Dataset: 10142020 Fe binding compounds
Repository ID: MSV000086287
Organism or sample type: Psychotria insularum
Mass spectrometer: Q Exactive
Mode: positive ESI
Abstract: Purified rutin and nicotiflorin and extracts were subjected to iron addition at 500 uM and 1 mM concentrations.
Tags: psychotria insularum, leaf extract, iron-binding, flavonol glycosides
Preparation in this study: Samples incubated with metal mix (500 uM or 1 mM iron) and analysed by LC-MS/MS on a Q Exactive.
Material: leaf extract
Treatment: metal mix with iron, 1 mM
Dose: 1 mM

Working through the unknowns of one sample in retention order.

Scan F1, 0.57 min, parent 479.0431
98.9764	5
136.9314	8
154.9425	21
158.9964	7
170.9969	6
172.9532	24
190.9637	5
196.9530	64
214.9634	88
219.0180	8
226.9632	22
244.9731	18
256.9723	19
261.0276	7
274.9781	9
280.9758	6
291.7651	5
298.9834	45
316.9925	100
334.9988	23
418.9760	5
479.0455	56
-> Likely inorganic or metal-containing ion. (p = 0.80)

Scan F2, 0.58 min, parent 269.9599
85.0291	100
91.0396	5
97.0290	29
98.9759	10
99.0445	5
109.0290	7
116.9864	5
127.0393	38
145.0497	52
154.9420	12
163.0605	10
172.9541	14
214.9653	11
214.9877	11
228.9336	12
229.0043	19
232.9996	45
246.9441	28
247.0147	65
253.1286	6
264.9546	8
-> Not annotated.

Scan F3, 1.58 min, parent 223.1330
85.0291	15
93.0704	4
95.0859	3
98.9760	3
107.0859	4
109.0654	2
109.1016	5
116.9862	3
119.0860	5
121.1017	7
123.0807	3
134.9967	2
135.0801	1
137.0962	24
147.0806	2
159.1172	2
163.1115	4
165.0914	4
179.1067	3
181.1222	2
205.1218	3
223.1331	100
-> Likely formula C13H18O3 ([M+H]+, ion C13H19O3+). (p = 0.76).
Peak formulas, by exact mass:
m/z 85.0291 C4H5O2+ (C9H14O lost)
m/z 93.0704 C7H9+ (C6H10O3 lost)
m/z 95.0859 C7H11+ (C6H8O3 lost)
m/z 107.0859 C8H11+ (C5H8O3 lost)
m/z 109.0654 C7H9O+ (C6H10O2 lost)
m/z 109.1016 C8H13+ (C5H6O3 lost)
m/z 119.0860 C9H11+ (C4H8O3 lost)
m/z 121.1017 C9H13+ (C4H6O3 lost)
m/z 123.0807 C8H11O+ (C5H8O2 lost)
m/z 135.0801 C9H11O+ (C4H8O2 lost)
m/z 137.0962 C9H13O+ (C4H6O2 lost)
m/z 147.0806 C10H11O+ (C3H8O2 lost)
m/z 159.1172 C12H15+ (CH2O2 + H2O lost)
m/z 163.1115 C11H15O+ (C2H4O2 lost)
m/z 165.0914 C10H13O2+ (C3H6O lost)
m/z 179.1067 C11H15O2+ (C2H4O lost)
m/z 181.1222 C11H17O2+ (C2H2O lost)
m/z 223.1331 C13H19O3+ precursor
